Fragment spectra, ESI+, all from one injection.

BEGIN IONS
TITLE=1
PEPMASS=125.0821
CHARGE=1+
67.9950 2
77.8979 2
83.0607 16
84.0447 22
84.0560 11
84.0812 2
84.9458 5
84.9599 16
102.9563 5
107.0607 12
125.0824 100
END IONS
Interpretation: Best ion formula, uncertain: C5H9N4+. RT 8.2 min.

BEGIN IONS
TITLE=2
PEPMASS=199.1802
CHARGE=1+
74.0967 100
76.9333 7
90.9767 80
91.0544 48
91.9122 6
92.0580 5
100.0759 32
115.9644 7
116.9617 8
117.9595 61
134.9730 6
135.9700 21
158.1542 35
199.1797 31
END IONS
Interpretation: Best ion formula, uncertain: C11H23N2O+. Likely class: Organic carbonic acids and derivatives. RT 7.8 min.
Assigned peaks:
- m/z 74.0967 C4H12N+
- m/z 91.0544 C7H7+
- m/z 100.0759 C5H10NO+
- m/z 158.1542 C9H20NO+
- m/z 199.1797 precursor

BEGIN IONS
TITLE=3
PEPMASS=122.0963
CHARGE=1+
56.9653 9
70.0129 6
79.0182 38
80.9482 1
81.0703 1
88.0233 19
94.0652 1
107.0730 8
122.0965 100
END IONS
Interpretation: Ion formula C8H12N+; adduct and structure open. A better scan would help confirm this. RT 7.8 min.

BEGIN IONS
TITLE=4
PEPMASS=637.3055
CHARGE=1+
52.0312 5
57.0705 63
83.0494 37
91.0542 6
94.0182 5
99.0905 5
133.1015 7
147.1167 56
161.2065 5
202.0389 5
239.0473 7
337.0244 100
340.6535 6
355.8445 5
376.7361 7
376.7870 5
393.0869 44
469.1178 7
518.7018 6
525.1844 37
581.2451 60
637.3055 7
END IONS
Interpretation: Tentatively CC(C)(C)c1ccc(OP2(=O)OCC3(CO2)COP(=O)(Oc2ccc(C(C)(C)C)cc2C(C)(C)C)OC3)c(C(C)(C)C)c1 (C33H50O8P2, [M+H]+). RT 8.1 min.
Candidates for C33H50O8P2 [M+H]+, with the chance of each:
- 63% CC(C)(C)c1ccc(OP2(=O)OCC3(CO2)COP(=O)(Oc2ccc(C(C)(C)C)cc2C(C)(C)C)OC3)c(C(C)(C)C)c1
- 37% other
Assigned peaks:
- m/z 57.0705 C4H9+
- m/z 83.0494 C5H7O+
- m/z 91.0542 C7H7+
- m/z 133.1015 C10H13+
- m/z 147.1167 C11H15+
- m/z 239.0473 C11H12O4P+
- m/z 337.0244 C11H15O8P2+
- m/z 393.0869 C15H23O8P2+
- m/z 469.1178 C21H27O8P2+
- m/z 581.2451 C29H43O8P2+
- m/z 637.3055 precursor

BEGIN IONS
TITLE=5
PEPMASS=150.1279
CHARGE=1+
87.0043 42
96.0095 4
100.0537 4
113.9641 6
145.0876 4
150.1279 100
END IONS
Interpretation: Best ion formula, uncertain: C10H16N+. RT 8.0 min.

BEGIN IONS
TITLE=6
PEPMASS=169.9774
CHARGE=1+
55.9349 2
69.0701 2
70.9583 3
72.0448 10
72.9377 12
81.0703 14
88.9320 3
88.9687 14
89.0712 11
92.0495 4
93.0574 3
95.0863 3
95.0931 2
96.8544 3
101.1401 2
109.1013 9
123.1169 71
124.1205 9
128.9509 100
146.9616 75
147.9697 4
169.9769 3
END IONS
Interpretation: Reads as inorganic or metal-containing ion. RT 8.0 min.

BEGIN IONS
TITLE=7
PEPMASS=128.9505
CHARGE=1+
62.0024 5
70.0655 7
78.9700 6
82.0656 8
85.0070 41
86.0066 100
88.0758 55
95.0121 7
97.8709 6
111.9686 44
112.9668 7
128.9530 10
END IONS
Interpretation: Best ion formula, uncertain: C2H3Cl2O2+. Some main peaks are unassigned, so the spectrum may be mixed. RT 8.2 min.

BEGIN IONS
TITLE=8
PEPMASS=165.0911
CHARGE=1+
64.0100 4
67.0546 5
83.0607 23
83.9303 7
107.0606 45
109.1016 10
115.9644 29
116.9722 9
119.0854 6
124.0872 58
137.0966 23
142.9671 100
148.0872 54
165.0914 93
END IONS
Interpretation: Ion formula C10H13O2+; adduct and structure open. RT 8.2 min.

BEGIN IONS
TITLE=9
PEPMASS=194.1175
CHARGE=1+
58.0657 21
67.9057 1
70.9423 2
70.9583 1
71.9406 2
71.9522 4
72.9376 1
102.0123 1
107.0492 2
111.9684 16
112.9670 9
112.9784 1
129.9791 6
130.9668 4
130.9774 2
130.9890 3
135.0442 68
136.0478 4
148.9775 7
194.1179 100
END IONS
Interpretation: Ion C11H16NO2+, likely [M]+ of C11H16NO2; structure open. RT 7.9 min.
Candidates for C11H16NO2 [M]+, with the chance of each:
- 53% (4-carboxyphenyl)methyl-trimethylazanium, C[N+](C)(C)Cc1ccc(C(=O)O)cc1
- 47% other
Assigned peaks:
- m/z 58.0657 C3H8N+
- m/z 135.0442 C8H7O2+
- m/z 194.1179 precursor

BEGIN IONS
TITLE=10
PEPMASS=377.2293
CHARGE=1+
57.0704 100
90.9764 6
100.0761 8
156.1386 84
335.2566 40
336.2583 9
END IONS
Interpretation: Small ions: 156.1386 C9H18NO+, 100.0761 C5H10NO+, 57.0704 C4H9+. No confident formula. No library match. RT 8.1 min.

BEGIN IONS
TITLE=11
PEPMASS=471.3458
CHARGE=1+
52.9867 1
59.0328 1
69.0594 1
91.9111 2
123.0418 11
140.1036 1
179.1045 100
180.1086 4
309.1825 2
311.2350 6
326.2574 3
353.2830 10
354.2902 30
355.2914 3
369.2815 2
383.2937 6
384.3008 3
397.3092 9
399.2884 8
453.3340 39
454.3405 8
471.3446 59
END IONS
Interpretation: No confident formula. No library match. RT 7.7 min.

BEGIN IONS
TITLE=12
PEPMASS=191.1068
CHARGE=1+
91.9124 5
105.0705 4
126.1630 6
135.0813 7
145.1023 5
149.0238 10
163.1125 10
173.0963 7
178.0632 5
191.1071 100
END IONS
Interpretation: Ion C12H15O2+, likely [M+H]+ of C12H14O2; structure open. RT 8.2 min.
Candidates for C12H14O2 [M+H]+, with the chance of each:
- 49% Ligustilide, CCCC=C1OC(=O)C2=C1CCC=C2
- 11% 5,8a-dimethyl-7,8-dihydro-2H-naphthalene-1,6-dione, CC1=C2C=CCC(=O)C2(C)CCC1=O
- 4% 7a-prop-2-enyl-2,3,6,7-tetrahydroindene-1,5-dione, C=CCC12CCC(=O)C=C1CCC2=O
- 36% other
Assigned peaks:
- m/z 105.0705 C8H9+
- m/z 135.0813 C9H11O+
- m/z 145.1023 C11H13+
- m/z 163.1125 C11H15O+
- m/z 173.0963 C12H13O+
- m/z 191.1071 precursor

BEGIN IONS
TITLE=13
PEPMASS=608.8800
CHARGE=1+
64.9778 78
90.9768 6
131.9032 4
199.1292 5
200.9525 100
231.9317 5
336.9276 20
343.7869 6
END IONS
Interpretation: Reads as inorganic or metal-containing ion. RT 8.0 min.

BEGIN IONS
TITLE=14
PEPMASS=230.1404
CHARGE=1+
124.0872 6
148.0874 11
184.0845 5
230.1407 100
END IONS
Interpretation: Ion C12H16N5+, likely [M+H]+ of C12H15N5; structure open. A better scan would help confirm this. RT 7.9 min.
Assigned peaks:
- m/z 124.0872 C6H10N3+
- m/z 148.0874 C8H10N3+
- m/z 230.1407 precursor

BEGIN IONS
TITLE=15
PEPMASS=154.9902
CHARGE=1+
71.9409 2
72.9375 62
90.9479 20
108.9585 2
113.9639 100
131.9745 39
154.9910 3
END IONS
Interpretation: Reads as inorganic or metal-containing ion. RT 8.1 min.

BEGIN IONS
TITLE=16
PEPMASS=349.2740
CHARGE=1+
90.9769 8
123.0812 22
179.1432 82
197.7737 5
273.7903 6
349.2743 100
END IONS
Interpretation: Best ion formula, uncertain: C22H37O3+. RT 8.0 min.
Candidates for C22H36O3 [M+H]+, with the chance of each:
- 37% 12,15-Epoxy-13,14-dimethyleicosa-10,12,14-trienoic acid, CCCCCc1oc(C=CCCCCCCCCC(=O)O)c(C)c1C
- 5% C=CC(C)(CCC=C(C)C)CC(=O)OOC(C)(C=C)CCC=C(C)C
- 4% CCCC=Cc1oc(CCCCCCCCCCC(=O)O)c(C)c1C
- 54% other
Assigned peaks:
- m/z 123.0812 C8H11O+
- m/z 179.1432 C12H19O+
- m/z 349.2743 precursor

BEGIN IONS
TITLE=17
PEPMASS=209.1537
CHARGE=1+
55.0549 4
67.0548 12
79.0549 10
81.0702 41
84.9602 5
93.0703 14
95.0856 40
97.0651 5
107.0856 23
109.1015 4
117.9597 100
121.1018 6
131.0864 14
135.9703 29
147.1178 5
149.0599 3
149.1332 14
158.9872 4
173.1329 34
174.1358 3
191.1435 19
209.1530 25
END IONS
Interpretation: Ion formula C13H21O2+; adduct and structure open. RT 8.2 min.
Assigned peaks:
- m/z 67.0548 C5H7+
- m/z 79.0549 C6H7+
- m/z 81.0702 C6H9+
- m/z 93.0703 C7H9+
- m/z 95.0856 C7H11+
- m/z 97.0651 C6H9O+
- m/z 107.0856 C8H11+
- m/z 109.1015 C8H13+
- m/z 121.1018 C9H13+
- m/z 131.0864 C10H11+
- m/z 147.1178 C11H15+
- m/z 149.1332 C11H17+
- m/z 173.1329 C13H17+
- m/z 191.1435 C13H19O+
- m/z 209.1530 precursor

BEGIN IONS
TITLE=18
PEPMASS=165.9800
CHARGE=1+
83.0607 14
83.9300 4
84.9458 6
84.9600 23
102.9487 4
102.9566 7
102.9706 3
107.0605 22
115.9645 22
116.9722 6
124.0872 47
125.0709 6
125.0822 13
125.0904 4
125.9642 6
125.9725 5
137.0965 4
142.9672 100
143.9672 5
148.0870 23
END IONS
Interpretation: Reads as inorganic or metal-containing ion. A better scan would help confirm this. RT 8.3 min.

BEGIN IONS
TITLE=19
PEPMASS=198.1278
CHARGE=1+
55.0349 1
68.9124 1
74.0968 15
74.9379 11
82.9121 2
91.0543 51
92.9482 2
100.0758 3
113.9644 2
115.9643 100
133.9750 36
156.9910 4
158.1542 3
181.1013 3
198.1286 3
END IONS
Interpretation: Ion formula C14H16N+; adduct and structure open. Some main peaks are unassigned, so the spectrum may be mixed. RT 8.1 min.

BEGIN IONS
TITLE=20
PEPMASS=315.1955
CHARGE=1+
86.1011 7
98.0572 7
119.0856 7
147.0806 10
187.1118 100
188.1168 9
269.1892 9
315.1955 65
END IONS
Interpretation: Likely CC(C)c1ccc2c(c1)C(=O)CC1C(C)(C(=O)O)CCCC21C or a close isomer (C20H26O3, [M+H]+). Likely class: Prenol lipids. RT 8.2 min.
Candidates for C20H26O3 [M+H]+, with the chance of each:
- 36% CC(C)c1ccc2c(c1)C(=O)CC1C(C)(C(=O)O)CCCC21C
- 6% CC(C)c1ccc2c(c1)C(=O)CC1C(C)(C)CCCC21C(=O)O
- 5% CC(C)c1ccc2c(c1)C(=O)CC1C(C)(OC=O)CCCC21C
- 4% CC(C)c1ccc2c(c1)CC(=O)C1C(C)(C(=O)O)CCCC21C
- 4% CC(C)c1ccc2c(c1)C(=O)CC1(C)C(C(=O)O)CCCC21C
- 45% other
Assigned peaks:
- m/z 119.0856 C9H11+
- m/z 147.0806 C10H11O+
- m/z 187.1118 C13H15O+
- m/z 315.1955 precursor

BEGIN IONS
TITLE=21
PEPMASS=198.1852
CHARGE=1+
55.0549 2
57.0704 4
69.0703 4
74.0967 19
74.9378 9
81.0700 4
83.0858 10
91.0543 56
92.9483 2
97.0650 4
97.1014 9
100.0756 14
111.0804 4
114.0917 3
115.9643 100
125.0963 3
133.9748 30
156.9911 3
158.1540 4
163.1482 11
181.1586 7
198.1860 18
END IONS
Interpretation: Ion formula C12H24NO+; adduct and structure open. Some main peaks are unassigned, so the spectrum may be mixed. RT 8.2 min.

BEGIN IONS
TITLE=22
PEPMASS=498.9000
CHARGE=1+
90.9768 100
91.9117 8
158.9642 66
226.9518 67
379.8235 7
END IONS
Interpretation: Probably not a sample metabolite as such: salt cluster ion, C7H3O10F6Na6+. RT 8.2 min.

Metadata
Sample origin: Rattus norvegicus
Mass spectrometer: Q Exactive
Preparation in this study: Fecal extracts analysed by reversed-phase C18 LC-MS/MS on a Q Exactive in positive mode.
This injection: treatment: prebiotic diet; setting: chronic disruption of rhythms; material: feces
Title: ONR Primary - Rat - fecal
